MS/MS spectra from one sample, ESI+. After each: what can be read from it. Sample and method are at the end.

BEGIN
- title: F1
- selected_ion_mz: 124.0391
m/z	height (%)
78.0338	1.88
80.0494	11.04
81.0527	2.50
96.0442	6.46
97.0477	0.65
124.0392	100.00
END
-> Mass differences fit CO to 96.0442, CO2 to 80.0494, CH2O2 to 78.0338. Main product ions: 96.0442 C5H6NO+, 80.0494 C5H6N+, 78.0338 C5H4N+. [M+H]+ of C6H5NO2; best candidate, uncertain: nicotinic acid, O=C(O)c1cccnc1. Likely class: Pyridines and derivatives. (p = 0.68). It comes off at 0.4 min.
Ranked candidates for C6H5NO2 [M+H]+: nicotinic acid, O=C(O)c1cccnc1 68% | Isonicotinic acid, O=C(O)c1ccncc1 6% | Picolinic acid, O=C(O)c1ccccn1 3% | other 23%

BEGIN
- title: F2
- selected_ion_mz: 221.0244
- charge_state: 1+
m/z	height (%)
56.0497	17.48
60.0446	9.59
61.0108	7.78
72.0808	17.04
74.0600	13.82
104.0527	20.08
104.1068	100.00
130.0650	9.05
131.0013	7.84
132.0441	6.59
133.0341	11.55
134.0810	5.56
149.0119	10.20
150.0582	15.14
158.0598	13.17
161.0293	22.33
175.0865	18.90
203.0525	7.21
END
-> Fragments with one fitting formula: 74.0600 C3H8NO+, 60.0446 C2H6NO+, 56.0497 C3H6N+. No formula scored well. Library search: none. It comes off at 0.4 min.

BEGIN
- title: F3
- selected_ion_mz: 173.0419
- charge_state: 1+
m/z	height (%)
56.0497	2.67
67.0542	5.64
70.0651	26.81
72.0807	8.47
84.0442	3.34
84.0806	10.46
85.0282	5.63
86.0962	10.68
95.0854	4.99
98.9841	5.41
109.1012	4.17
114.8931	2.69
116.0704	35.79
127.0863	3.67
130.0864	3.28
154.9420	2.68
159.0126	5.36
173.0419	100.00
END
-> No formula scored well. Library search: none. It comes off at 0.4 min.

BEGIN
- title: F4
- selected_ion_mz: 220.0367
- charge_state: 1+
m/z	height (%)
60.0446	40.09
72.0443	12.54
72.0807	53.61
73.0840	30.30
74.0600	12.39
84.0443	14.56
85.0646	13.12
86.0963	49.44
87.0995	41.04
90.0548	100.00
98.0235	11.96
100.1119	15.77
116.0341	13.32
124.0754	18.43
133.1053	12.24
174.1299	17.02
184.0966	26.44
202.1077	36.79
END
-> Assigned ions: 124.0754 C7H10NO+, 90.0548 C3H8NO2+, 84.0443 C4H6NO+, 60.0446 C2H6NO+. Likely formula C9H11NO3 ([M+K]+, ion C9H11KNO3+). It comes off at 0.4 min.

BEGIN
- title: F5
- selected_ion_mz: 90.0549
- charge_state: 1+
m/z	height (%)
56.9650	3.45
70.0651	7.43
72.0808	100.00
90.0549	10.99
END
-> The ion is C3H8NO2+. Some main peaks are unassigned, so the spectrum may be mixed. It comes off at 0.5 min.

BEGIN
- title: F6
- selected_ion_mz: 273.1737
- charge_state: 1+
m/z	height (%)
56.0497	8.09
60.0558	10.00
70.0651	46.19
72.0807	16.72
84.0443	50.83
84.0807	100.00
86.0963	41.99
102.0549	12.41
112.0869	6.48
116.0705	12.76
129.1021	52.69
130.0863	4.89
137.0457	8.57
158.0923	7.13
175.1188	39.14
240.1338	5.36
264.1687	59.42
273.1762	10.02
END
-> Fragments with one fitting formula: 129.1021 C6H13N2O+, 112.0869 C5H10N3+, 86.0963 C5H12N+, 84.0807 C5H10N+, 84.0443 C4H6NO+, 72.0807 C4H10N+, 70.0651 C4H8N+, 56.0497 C3H6N+. No formula scored well. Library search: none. It comes off at 0.5 min.

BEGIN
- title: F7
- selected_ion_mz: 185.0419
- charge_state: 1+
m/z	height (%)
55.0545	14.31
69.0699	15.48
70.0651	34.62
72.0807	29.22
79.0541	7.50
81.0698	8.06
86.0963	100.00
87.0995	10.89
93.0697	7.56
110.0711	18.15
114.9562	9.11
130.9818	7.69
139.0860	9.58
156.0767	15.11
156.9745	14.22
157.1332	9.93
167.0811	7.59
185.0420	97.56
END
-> Fragments with one fitting formula: 55.0545 C4H7+. No formula scored well. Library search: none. It comes off at 0.5 min.

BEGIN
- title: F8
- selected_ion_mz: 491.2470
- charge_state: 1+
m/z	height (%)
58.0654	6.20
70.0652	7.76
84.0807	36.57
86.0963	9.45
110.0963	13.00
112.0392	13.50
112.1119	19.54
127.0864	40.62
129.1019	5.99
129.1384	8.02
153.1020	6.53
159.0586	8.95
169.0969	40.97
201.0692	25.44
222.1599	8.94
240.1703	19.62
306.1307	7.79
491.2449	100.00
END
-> Fragments with one fitting formula: 169.0969 C8H13N2O2+, 129.1384 C7H17N2+, 127.0864 C6H11N2O+, 112.1119 C7H14N+, 112.0392 C5H6NO2+, 110.0963 C7H12N+, 86.0963 C5H12N+, 84.0807 C5H10N+. Formula candidates: C28H35N4O2S+ (score 0.13, explains 100%). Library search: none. It comes off at 0.5 min.

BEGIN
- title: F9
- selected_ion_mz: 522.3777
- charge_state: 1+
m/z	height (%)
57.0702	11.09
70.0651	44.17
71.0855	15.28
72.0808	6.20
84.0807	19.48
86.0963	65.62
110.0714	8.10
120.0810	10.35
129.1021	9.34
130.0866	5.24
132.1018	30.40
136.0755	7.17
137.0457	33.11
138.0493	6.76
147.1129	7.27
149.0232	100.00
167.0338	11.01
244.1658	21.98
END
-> Fragments with one fitting formula: 137.0457 C5H5N4O+, 132.1018 C6H14NO2+, 120.0810 C8H10N+, 86.0963 C5H12N+, 84.0807 C5H10N+, 71.0855 C5H11+, 70.0651 C4H8N+, 57.0702 C4H9+. No formula scored well. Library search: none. It comes off at 0.5 min.

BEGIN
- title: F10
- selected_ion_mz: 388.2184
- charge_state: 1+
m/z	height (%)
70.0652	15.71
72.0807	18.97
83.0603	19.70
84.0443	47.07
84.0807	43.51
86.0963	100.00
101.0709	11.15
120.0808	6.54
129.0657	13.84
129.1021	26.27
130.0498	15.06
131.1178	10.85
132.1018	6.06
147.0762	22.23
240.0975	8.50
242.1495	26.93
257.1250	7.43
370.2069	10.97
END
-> Mass differences fit H2O to 370.2069. [M+H]+ of C16H29N5O6; a weak lead is Leu-Gln-Gln, CC(C)CC(N)C(=O)NC(CCC(N)=O)C(=O)NC(CCC(N)=O)C(=O)O or something close to it. Likely class: Polypeptides. (p = 0.52). It comes off at 0.5 min.
Ranked candidates for C16H29N5O6 [M+H]+: Leu-Gln-Gln, CC(C)CC(N)C(=O)NC(CCC(N)=O)C(=O)NC(CCC(N)=O)C(=O)O 18% | other 82%

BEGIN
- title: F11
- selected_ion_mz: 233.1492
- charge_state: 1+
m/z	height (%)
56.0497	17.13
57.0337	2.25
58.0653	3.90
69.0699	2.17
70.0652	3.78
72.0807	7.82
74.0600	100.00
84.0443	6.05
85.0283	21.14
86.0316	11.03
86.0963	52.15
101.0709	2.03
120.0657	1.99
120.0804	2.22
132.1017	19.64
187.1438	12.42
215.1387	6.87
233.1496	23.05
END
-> Mass differences fit CH2O2 to 187.1438. Fragment formulas: 132.1017 C6H14NO2+, 86.0963 C5H12N+, 85.0283 C4H5O2+, 74.0600 C3H8NO+. Likely formula C10H20N2O4 ([M+H]+, ion C10H21N2O4+). Likely class: Carboxylic acids and derivatives. (p = 0.97). It comes off at 0.6 min.
Ranked candidates for C10H20N2O4 [M+H]+: Threonylleucine, CC(C)CC(NC(=O)C(N)C(C)O)C(=O)O 30% | Thr-Ile, CCC(C)C(NC(=O)C(N)C(C)O)C(=O)O 10% | other 60%

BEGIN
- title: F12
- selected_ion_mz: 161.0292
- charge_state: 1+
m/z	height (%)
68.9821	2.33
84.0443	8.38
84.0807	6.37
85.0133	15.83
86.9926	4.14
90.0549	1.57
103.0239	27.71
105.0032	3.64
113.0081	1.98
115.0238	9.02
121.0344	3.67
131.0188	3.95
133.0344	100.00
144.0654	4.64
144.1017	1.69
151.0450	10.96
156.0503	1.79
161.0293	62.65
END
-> Reads as magnesium adduct ion (MgC4H9O5+). (p = 0.59). It comes off at 0.6 min.

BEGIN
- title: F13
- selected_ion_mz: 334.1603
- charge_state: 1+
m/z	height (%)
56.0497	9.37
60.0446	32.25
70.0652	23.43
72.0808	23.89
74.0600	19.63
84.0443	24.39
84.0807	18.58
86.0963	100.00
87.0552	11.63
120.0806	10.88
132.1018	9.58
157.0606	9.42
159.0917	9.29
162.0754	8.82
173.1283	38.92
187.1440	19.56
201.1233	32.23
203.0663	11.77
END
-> Fragment formulas: 201.1233 C9H17N2O3+, 173.1283 C8H17N2O2+, 86.0963 C5H12N+, 60.0446 C2H6NO+. Likely formula C13H23N3O7 ([M+H]+, ion C13H24N3O7+). Likely class: Polypeptides. (p = 0.94). It comes off at 0.6 min.
Ranked candidates for C13H23N3O7 [M+H]+: Ser-Leu-Asp, CC(C)CC(NC(=O)C(N)CO)C(=O)NC(CC(=O)O)C(=O)O 11% | Ser-Ile-Asp, CCC(C)C(NC(=O)C(N)CO)C(=O)NC(CC(=O)O)C(=O)O 3% | other 86%

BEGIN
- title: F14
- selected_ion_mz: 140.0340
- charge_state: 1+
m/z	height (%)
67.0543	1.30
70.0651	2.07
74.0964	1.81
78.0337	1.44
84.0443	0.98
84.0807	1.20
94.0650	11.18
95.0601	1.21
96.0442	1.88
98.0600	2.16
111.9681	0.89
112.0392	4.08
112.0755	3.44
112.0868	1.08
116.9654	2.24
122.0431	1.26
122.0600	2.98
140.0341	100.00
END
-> Mass differences fit CO to 112.0392, CO2 to 96.0442. Fragments: 112.0392 C5H6NO2+, 96.0442 C5H6NO+. Likely formula C6H5NO3 ([M+H]+, ion C6H6NO3+). It comes off at 0.6 min.

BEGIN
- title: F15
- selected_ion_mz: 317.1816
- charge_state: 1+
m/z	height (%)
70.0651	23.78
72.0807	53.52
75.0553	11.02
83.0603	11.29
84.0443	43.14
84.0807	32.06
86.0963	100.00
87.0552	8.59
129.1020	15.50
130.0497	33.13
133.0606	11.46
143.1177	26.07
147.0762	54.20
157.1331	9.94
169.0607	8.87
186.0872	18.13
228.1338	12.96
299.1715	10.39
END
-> Mass differences fit H2O to 299.1715. Likely formula C13H24N4O5 ([M+H]+, ion C13H25N4O5+). A better scan would help confirm this. (p = 0.92). It comes off at 0.6 min.
Ranked candidates for C13H24N4O5 [M+H]+: Gly-Leu-Gln, CC(C)CC(NC(=O)CN)C(=O)NC(CCC(N)=O)C(=O)O 15% | Gly-Ile-Gln, CCC(C)C(NC(=O)CN)C(=O)NC(CCC(N)=O)C(=O)O 11% | other 74%

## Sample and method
Organism or sample type: Mus musculus
Acquired on: Q Exactive
Run details: method: C8 reverse phase, positive ESI, Q Exactive Plus, ddMS2; stomach position: right; health: Chagas disease (infected); time: 89 days; material: stomach tissue
Dataset: Mice GIMap Stomach Positive
Repository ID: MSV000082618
